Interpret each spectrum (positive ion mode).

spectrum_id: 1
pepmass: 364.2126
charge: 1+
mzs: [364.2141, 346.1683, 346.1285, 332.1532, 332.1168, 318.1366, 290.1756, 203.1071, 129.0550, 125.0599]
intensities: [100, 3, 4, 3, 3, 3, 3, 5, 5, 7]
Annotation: Composition C20H30NO5+; not identified further. RT = 4.1 min

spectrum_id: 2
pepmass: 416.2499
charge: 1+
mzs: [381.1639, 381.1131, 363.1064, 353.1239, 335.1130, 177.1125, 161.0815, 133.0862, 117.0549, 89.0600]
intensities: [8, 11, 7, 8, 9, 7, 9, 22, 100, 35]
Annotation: [M+NH4]+ of C17H34O10; a weak lead is COC(=O)COCCOCCOCCOCCOCCOCCOCCO or something close to it. RT = 4.4 min.
Candidates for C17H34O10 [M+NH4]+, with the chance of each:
  COC(=O)COCCOCCOCCOCCOCCOCCOCCO 38%
  none of these 62%
Peak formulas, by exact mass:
  177.1125 = C8H17O4+
  161.0815 = C7H13O4+
  133.0862 = C6H13O3+
  117.0549 = C5H9O3+
  89.0600 = C4H9O2+

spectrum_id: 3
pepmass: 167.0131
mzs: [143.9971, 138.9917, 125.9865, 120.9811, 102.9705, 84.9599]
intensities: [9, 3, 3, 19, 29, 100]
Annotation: Likely inorganic or metal-containing ion. RT = 4.2 min

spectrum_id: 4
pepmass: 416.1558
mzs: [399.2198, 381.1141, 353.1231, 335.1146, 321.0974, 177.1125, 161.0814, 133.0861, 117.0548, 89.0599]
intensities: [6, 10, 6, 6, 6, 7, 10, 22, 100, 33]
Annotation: Ion C18H26NO10+, likely [M+NH4]+ of C18H22O10; structure open. RT = 4.4 min.
Peak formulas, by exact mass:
  353.1231 = C17H21O8+ loss of CH5NO2
  321.0974 = C16H17O7+ loss of C2H9NO3
  177.1125 = C8H17O4+
  161.0814 = C7H13O4+
  133.0861 = C6H13O3+
  117.0548 = C5H9O3+
  89.0599 = C4H9O2+

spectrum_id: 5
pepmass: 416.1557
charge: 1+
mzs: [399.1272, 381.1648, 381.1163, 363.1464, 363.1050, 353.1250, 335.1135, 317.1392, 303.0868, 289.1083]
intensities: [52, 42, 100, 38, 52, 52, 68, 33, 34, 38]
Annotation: Ion C18H26NO10+, likely [M+NH4]+ of C18H22O10; structure open. RT = 3.9 min

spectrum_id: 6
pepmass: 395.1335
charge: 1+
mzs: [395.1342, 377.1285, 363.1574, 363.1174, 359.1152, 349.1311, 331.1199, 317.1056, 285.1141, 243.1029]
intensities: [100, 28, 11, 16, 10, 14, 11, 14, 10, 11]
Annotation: Ion C19H23O9+, likely [M+H]+ of C19H22O9; structure open. RT = 4.1 min

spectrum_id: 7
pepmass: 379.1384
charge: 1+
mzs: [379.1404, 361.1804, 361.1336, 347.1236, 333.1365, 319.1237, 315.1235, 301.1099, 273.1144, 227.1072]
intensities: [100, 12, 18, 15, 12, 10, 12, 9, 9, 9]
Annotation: Tentative composition C19H23O8+. RT = 4.3 min.
Peak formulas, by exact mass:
  379.1404 = C19H23O8+ precursor
  315.1235 = C18H19O5+ loss of CH2O2 + H2O
  227.1072 = C15H15O2+ loss of C4H8O6

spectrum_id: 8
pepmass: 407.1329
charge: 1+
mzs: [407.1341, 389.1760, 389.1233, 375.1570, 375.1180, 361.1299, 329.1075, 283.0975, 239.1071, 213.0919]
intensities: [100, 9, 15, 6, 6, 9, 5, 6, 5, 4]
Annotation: Tentative composition C20H23O9+. This scan alone may not settle the call. RT = 4.1 min

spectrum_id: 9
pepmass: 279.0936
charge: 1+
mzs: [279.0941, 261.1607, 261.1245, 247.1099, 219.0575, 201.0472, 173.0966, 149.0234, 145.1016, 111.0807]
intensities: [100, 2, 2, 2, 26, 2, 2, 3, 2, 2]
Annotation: Tentative composition C18H16OP+. This scan alone may not settle the call. RT = 4.0 min

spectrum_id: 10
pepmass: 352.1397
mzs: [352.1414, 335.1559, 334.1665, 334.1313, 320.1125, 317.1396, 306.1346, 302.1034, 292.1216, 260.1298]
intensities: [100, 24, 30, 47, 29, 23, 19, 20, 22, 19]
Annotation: Tentative composition C17H22NO7+. RT = 4.0 min

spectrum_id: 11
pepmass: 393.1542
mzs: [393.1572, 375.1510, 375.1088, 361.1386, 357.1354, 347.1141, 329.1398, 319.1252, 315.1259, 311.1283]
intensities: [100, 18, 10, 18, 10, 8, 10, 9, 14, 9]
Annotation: Tentative composition C20H25O8+. RT = 4.4 min

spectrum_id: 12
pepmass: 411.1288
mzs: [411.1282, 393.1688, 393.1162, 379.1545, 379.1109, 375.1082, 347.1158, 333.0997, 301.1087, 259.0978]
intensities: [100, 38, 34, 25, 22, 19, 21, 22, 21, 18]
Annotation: Tentative composition C19H23O10+. This scan alone may not settle the call. RT = 3.9 min

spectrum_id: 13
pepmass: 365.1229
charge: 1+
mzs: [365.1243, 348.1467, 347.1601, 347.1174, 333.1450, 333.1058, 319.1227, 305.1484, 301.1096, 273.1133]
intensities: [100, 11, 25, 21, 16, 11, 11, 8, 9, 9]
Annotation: Likely calcium adduct ion: CaC16H25N2O3S+. RT = 3.9 min

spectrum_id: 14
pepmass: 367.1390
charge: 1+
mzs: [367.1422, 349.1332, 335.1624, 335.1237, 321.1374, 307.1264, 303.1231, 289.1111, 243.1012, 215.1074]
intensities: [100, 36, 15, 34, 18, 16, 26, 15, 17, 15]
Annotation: Neutral losses: CH2O2 + H2O to 303.1231. No confident formula. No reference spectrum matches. RT = 4.1 min

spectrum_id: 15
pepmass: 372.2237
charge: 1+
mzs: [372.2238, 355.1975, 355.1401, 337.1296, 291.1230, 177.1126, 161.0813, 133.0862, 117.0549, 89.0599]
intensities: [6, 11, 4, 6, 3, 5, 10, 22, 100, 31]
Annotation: [M+NH4]+ of C15H30O9; a weak lead is COC(=O)COCCOCCOCCOCCOCCOCCO or something close to it. RT = 4.1 min.
Candidates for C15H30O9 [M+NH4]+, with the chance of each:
  COC(=O)COCCOCCOCCOCCOCCOCCO 17%
  O=C(O)CCOCCOCCOCCOCCOCCOCCO 4%
  none of these 79%
Peak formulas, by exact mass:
  372.2238 = C15H34NO9+ precursor
  355.1975 = C15H31O9+ loss of NH3
  177.1126 = C8H17O4+ loss of C7H17NO5
  161.0813 = C7H13O4+
  133.0862 = C6H13O3+
  117.0549 = C5H9O3+
  89.0599 = C4H9O2+

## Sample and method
Source given for the study: environmental samples
Instrument: Q Exactive
Run details: method: C18 reverse phase, Q Exactive, positive ESI; extract: solid phase extraction (PPL), methanol; material: dissolved organic matter from seawater (PPL extract); setting: Station M
Study: Lab ETNP 2017 and 2018
Tags: DOM, marine metabolomes
Accession: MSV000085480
